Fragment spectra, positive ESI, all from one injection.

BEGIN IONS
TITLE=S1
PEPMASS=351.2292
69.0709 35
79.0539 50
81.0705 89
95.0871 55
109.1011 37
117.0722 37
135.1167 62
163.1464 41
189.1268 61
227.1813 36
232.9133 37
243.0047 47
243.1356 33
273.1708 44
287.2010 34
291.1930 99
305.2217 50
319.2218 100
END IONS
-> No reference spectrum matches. No formula scored well. Precursor loses CH2O2 to 305.2217. By mass alone: 135.1167 C10H15+, 109.1011 C8H13+, 81.0705 C6H9+, 79.0539 C6H7+, 69.0709 C5H9+.

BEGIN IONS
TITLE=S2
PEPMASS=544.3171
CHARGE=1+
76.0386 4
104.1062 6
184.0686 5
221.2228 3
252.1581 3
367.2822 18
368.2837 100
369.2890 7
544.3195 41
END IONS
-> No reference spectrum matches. No formula scored well. Precursor loses C6H8O6 to 368.2837. By mass alone: 104.1062 C5H14NO+.

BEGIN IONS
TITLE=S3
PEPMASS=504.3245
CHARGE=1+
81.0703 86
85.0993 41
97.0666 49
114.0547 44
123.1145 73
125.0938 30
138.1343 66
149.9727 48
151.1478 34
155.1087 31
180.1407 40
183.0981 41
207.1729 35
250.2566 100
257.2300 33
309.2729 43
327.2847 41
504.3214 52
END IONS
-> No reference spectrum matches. No formula scored well. By mass alone: 151.1478 C11H19+, 114.0547 C5H8NO2+, 81.0703 C6H9+.

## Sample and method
Species: Homo sapiens
Acquired on: 6545 Q-TOF LC/MS
Study: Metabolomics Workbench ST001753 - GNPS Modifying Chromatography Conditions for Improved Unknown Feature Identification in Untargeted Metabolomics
